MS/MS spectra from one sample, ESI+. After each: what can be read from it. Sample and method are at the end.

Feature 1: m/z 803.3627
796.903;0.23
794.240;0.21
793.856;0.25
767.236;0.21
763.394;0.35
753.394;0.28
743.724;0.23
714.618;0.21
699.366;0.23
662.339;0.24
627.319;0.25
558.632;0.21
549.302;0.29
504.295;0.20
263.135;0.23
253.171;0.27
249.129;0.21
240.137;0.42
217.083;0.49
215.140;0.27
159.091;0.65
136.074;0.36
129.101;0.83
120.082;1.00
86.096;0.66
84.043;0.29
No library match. Formula: undetermined. Neutral losses: C2H8NO4P to 662.339. By mass alone: 86.096 C5H12N+. Possible markers: 86.096 (leucine or isoleucine immonium). tR 212 s.

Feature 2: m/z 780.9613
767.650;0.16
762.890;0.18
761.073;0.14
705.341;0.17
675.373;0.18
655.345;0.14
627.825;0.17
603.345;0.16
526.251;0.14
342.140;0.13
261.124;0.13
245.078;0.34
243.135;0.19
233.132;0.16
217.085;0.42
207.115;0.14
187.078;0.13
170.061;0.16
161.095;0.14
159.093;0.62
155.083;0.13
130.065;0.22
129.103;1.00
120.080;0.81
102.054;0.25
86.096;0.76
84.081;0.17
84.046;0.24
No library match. Formula: undetermined. By mass alone: 102.054 C4H8NO2+, 86.096 C5H12N+, 84.081 C5H10N+, 84.046 C4H6NO+. Possible markers: 86.096 (leucine or isoleucine immonium), 84.081 (lysine or pipecolate immonium), 84.046 (glutamate or glutamine fragment). tR 213 s.

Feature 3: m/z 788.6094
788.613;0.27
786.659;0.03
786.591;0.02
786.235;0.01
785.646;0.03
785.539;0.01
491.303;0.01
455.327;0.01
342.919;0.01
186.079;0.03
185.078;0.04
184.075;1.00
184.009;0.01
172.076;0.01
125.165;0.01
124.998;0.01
C44H87NO8P+; most likely C44H86NO8P as [M+H]+. No structure assigned. This scan alone may not settle the call. tR 310 s.

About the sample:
Organism: Homo sapiens
MS platform: maXis
Preparation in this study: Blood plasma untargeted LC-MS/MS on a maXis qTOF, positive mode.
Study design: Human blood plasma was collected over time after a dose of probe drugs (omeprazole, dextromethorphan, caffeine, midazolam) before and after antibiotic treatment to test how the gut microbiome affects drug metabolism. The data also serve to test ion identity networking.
Run details: method: LC-MS/MS positive mode maXis; clinical group: before antibiotics; time: 300 min after dosing; treatment: probe drugs (omeprazole, dextromethorphan, caffeine, midazolam); material: blood plasma
Dataset: INN - Drug Metabolism Blood
